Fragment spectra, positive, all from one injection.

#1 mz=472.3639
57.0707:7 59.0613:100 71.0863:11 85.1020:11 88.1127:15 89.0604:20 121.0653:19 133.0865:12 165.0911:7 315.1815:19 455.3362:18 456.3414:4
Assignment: Ion C26H50NO6+, likely [M+NH4]+ of C26H46O6; structure open. Observed at 4.1 min.
Assigned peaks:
  455.3362 C26H47O6+
  315.1815 C16H27O6+
  165.0911 C10H13O2+
  121.0653 C8H9O+
  85.1020 C6H13+
  71.0863 C5H11+
  57.0707 C4H9+

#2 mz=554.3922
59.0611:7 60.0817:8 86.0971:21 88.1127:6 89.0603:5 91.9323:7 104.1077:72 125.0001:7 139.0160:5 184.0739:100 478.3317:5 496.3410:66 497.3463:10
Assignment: Ion C26H57N3O7P+, likely [M+NH4]+ of C26H53N2O7P; structure open. Observed at 4.1 min.
Assigned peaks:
  496.3410 C24H51NO7P+
  478.3317 C24H49NO6P+
  139.0160 C3H8O4P+
  104.1077 C5H14NO+
  88.1127 C5H14N+
  86.0971 C5H12N+
  60.0817 C3H10N+
  59.0611 C2H7N2+

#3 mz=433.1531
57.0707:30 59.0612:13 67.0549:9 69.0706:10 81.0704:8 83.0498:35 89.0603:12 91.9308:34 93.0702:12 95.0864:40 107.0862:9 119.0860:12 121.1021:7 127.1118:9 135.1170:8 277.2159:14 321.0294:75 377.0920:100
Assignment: Neutral losses: C4H8 to 377.0920. Fragments with one fitting formula: 121.1021 C9H13+, 119.0860 C9H11+, 107.0862 C8H11+, 95.0864 C7H11+, 93.0702 C7H9+, 89.0603 C4H9O2+, 81.0704 C6H9+, 69.0706 C5H9+, 67.0549 C5H7+, 59.0612 C2H7N2+, 57.0707 C4H9+. Ranked ion formulas (unconfirmed): C21H26N2O6P+ 0.18; C19H29O9S+ 0.15. Observed at 4.2 min.

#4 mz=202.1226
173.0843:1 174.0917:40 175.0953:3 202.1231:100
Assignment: [M+H]+ of C13H15NO; best candidate, uncertain: 6-ethoxy-2,4-dimethylquinoline, CCOc1ccc2nc(C)cc(C)c2c1. Class: Quinolines and derivatives. Observed at 4.2 min.
Ranked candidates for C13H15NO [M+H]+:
  6-ethoxy-2,4-dimethylquinoline, CCOc1ccc2nc(C)cc(C)c2c1 67%
  something else 33%
Assigned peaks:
  202.1231 precursor
  174.0917 C11H12NO+

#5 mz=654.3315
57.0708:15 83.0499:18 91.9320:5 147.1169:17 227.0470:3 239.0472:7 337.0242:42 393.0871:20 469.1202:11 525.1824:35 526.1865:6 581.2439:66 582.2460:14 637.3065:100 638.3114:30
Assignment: [M+NH4]+ of C33H50O8P2; best candidate, uncertain: CC(C)(C)c1ccc(OP2(=O)OCC3(CO2)COP(=O)(Oc2ccc(C(C)(C)C)cc2C(C)(C)C)OC3)c(C(C)(C)C)c1. Observed at 4.2 min.
Ranked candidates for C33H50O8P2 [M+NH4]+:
  CC(C)(C)c1ccc(OP2(=O)OCC3(CO2)COP(=O)(Oc2ccc(C(C)(C)C)cc2C(C)(C)C)OC3)c(C(C)(C)C)c1 64%
  something else 36%
Assigned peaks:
  637.3065 C33H51O8P2+
  581.2439 C29H43O8P2+
  525.1824 C25H35O8P2+
  469.1202 C21H27O8P2+
  393.0871 C15H23O8P2+
  147.1169 C11H15+
  83.0499 C5H7O+
  57.0708 C4H9+

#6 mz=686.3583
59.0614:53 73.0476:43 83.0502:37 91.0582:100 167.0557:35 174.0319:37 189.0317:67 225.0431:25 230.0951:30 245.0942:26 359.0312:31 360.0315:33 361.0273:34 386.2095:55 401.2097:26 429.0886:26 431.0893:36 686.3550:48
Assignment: Tentative composition C34H58NO9P2+. This scan alone may not settle the call. Observed at 4.2 min.
Assigned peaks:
  686.3550 precursor
  431.0893 C17H23NO8P2+•
  429.0886 C18H23O8P2+
  401.2097 C20H34O6P+
  386.2095 C19H33NO5P+
  245.0942 C11H18O4P+
  230.0951 C10H17NO3P+
  225.0431 C13H7NO3+•
  189.0317 C7H10O4P+
  174.0319 C6H9NO3P+
  167.0557 C5H11O6+
  83.0502 C5H7O+

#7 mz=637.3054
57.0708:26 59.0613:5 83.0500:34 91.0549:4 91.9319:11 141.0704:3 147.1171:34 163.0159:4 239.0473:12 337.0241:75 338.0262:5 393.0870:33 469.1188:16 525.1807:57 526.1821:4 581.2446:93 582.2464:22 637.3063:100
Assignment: Tentative composition C33H51O8P2+. Class: Organic phosphoric acids and derivatives. Observed at 4.3 min.
Assigned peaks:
  637.3063 precursor
  581.2446 C29H43O8P2+
  525.1807 C25H35O8P2+
  469.1188 C21H27O8P2+
  393.0870 C15H23O8P2+
  163.0159 C5H8O4P+
  147.1171 C11H15+
  91.0549 C7H7+
  83.0500 C5H7O+
  57.0708 C4H9+

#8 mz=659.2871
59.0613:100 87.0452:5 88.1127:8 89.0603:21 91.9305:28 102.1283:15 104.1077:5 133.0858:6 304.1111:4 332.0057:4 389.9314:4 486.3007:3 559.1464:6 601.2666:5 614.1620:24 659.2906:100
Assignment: Tentative composition C33H50NaO8P2+. This ion alone may not settle the call. Much of the strong signal is not assigned to this ion. Observed at 4.3 min.

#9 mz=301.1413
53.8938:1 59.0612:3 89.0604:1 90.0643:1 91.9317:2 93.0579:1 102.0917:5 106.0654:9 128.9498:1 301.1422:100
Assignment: Fragments with one fitting formula: 106.0654 C7H8N+, 89.0604 C4H9O2+, 59.0612 C2H7N2+. Possible markers: 89.0604 (polyethylene glycol unit). Ranked ion formulas (unconfirmed): C14H17N6O2+ 0.09. Observed at 4.3 min.

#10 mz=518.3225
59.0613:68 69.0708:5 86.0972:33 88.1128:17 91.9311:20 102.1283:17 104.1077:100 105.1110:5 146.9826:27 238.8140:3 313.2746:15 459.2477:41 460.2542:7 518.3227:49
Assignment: A weak lead: LPC 16:0, C24H50NO7P, [M+Na]+. Observed at 4.3 min.
Assigned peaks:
  518.3227 precursor
  459.2477 C21H41NaO7P+
  313.2746 C19H37O3+
  146.9826 C2H5NaO4P+
  104.1077 C5H14NO+
  102.1283 C6H16N+
  88.1128 C5H14N+
  86.0972 C5H12N+
  69.0708 C5H9+

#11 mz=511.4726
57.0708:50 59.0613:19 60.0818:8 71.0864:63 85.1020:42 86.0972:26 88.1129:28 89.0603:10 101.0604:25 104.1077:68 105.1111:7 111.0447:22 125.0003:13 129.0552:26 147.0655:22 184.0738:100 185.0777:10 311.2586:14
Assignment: Fragments with one fitting formula: 104.1077 C5H14NO+, 89.0603 C4H9O2+, 88.1129 C5H14N+, 86.0972 C5H12N+, 85.1020 C6H13+, 71.0864 C5H11+, 60.0818 C3H10N+, 59.0613 C2H7N2+, 57.0708 C4H9+. Possible markers: 104.1077 (choline). Observed at 4.3 min.

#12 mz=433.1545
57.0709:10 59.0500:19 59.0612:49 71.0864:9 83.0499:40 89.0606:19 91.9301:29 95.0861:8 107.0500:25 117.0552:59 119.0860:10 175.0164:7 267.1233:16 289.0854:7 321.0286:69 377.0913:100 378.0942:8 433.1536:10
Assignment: Neutral losses: C4H8 to 377.0913. Fragments with one fitting formula: 119.0860 C9H11+, 117.0552 C5H9O3+, 95.0861 C7H11+, 89.0606 C4H9O2+, 71.0864 C5H11+, 59.0612 C2H7N2+, 59.0500 C3H7O+, 57.0709 C4H9+. Possible markers: 89.0606 (polyethylene glycol unit). Ranked ion formulas (unconfirmed): C20H25N4O5S+ 0.16. Observed at 4.3 min.

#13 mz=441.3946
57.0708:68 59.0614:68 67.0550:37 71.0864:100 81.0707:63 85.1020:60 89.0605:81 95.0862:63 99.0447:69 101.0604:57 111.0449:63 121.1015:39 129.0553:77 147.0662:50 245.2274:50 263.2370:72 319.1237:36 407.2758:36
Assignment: Ion C27H53O4+, likely [M+H]+ of C27H52O4; structure open. Class: Fatty Acyls. Observed at 4.4 min.
Assigned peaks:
  147.0662 C6H11O4+
  129.0553 C6H9O3+
  121.1015 C9H13+
  111.0449 C6H7O2+
  101.0604 C5H9O2+
  99.0447 C5H7O2+
  95.0862 C7H11+
  85.1020 C6H13+
  81.0707 C6H9+
  71.0864 C5H11+
  67.0550 C5H7+
  57.0708 C4H9+

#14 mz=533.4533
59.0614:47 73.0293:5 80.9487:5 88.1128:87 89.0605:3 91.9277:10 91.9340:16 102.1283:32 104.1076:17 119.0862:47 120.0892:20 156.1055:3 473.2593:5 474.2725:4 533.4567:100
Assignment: Ion formula C32H62NaO4+; adduct and structure open. This ion alone may not settle the call. Much of the strong signal is not assigned to this ion. Observed at 4.5 min.

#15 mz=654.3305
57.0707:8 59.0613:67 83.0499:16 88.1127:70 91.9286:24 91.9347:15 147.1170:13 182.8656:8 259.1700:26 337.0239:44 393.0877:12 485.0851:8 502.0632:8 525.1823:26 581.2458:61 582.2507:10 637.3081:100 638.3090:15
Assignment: Tentative composition C33H54NO8P2+. Observed at 4.5 min.
Assigned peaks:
  637.3081 C33H51O8P2+
  581.2458 C29H43O8P2+
  525.1823 C25H35O8P2+
  393.0877 C15H23O8P2+
  259.1700 C17H23O2+
  147.1170 C11H15+
  83.0499 C5H7O+
  57.0707 C4H9+

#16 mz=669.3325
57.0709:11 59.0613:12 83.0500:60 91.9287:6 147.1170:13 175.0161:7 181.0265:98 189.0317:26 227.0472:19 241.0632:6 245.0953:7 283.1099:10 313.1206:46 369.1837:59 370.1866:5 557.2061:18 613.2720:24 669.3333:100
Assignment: Ion C34H55O9P2+, likely [M+H]+ of C34H54O9P2; structure open. Observed at 4.5 min.
Ranked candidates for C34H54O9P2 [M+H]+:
  COP(=O)(OCC1(CO)COP(=O)(Oc2ccc(C(C)(C)C)cc2C(C)(C)C)OC1)Oc1ccc(C(C)(C)C)cc1C(C)(C)C (in silico) 19%
  something else 81%
Assigned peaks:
  669.3333 precursor
  613.2720 C30H47O9P2+
  557.2061 C26H39O9P2+
  369.1837 C19H30O5P+
  313.1206 C15H22O5P+
  283.1099 C14H20O4P+
  245.0953 C11H18O4P+
  241.0632 C11H14O4P+
  227.0472 C10H12O4P+
  189.0317 C7H10O4P+
  181.0265 C5H10O5P+
  175.0161 C6H8O4P+
  147.1170 C11H15+
  83.0500 C5H7O+
  57.0709 C4H9+

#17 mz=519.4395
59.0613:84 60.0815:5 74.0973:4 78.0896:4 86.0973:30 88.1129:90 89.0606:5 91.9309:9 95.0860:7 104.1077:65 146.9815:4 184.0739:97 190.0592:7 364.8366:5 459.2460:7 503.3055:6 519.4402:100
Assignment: Fragments with one fitting formula: 104.1077 C5H14NO+, 95.0860 C7H11+, 89.0606 C4H9O2+, 88.1129 C5H14N+, 86.0973 C5H12N+, 59.0613 C2H7N2+. Possible markers: 104.1077 (choline). Observed at 4.5 min.

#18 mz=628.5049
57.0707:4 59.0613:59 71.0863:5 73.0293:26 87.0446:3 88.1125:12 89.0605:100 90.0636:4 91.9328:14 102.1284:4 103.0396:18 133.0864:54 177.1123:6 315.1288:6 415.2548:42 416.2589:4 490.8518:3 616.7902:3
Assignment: Fragments with one fitting formula: 103.0396 C4H7O3+, 89.0605 C4H9O2+, 88.1125 C5H14N+, 73.0293 C3H5O2+, 59.0613 C2H7N2+. Possible markers: 89.0605 (polyethylene glycol unit). Observed at 4.5 min.

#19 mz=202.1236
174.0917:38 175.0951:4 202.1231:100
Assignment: [M+H]+ of C13H15NO; best candidate, uncertain: 6-ethoxy-2,4-dimethylquinoline, CCOc1ccc2nc(C)cc(C)c2c1. Observed at 4.5 min.
Ranked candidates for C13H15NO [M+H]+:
  6-ethoxy-2,4-dimethylquinoline, CCOc1ccc2nc(C)cc(C)c2c1 66%
  something else 34%
Assigned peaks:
  202.1231 precursor
  174.0917 C11H12NO+

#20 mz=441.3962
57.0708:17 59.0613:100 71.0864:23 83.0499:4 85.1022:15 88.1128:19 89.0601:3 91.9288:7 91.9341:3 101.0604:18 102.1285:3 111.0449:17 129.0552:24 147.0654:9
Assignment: Ion C27H53O4+, likely [M+H]+ of C27H52O4; structure open. Much of the strong signal is not assigned to this ion. Observed at 4.6 min.

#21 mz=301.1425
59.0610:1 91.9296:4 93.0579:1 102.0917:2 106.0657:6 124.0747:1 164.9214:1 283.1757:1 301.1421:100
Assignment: Fragments with one fitting formula: 106.0657 C7H8N+, 59.0610 C2H7N2+. Observed at 4.6 min.

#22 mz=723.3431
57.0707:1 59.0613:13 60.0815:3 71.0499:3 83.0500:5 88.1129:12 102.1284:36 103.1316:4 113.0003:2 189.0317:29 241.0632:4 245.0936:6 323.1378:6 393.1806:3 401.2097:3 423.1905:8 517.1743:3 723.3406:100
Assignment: Tentative composition C35H58NaO10P2+. This ion alone may not settle the call. Observed at 4.6 min.

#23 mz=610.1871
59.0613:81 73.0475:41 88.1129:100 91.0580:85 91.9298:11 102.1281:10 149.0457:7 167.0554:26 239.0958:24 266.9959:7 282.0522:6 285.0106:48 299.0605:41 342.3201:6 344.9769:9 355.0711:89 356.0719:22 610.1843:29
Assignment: Reads as siloxane background ion. Observed at 4.6 min.

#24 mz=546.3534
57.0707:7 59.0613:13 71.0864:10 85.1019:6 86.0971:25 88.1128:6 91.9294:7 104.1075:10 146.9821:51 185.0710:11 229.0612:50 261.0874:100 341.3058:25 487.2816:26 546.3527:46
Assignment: Probably LPC 18:0, C26H54NO7P, as [M+Na]+. Observed at 4.7 min.
Assigned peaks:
  546.3527 precursor
  487.2816 C23H45NaO7P+
  341.3058 C21H41O3+
  261.0874 C9H19NaO5P+
  229.0612 C8H15NaO4P+
  146.9821 C2H5NaO4P+
  104.1075 C5H14NO+
  88.1128 C5H14N+
  86.0971 C5H12N+
  85.1019 C6H13+
  71.0864 C5H11+
  57.0707 C4H9+

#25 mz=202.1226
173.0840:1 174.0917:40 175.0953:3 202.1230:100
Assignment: [M+H]+ of C13H15NO; best candidate, uncertain: 6-ethoxy-2,4-dimethylquinoline, CCOc1ccc2nc(C)cc(C)c2c1. Class: Quinolines and derivatives. Observed at 4.7 min.
Ranked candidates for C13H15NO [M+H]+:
  6-ethoxy-2,4-dimethylquinoline, CCOc1ccc2nc(C)cc(C)c2c1 67%
  something else 33%
Assigned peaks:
  202.1230 precursor
  174.0917 C11H12NO+

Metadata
Organism: Homo sapiens
Instrument: Q-Exactive
Preparation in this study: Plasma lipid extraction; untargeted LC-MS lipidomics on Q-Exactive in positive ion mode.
Method: positive mode LC-MS, Q-Exactive
Clinical group: early-stage lung cancer
Material: plasma
Data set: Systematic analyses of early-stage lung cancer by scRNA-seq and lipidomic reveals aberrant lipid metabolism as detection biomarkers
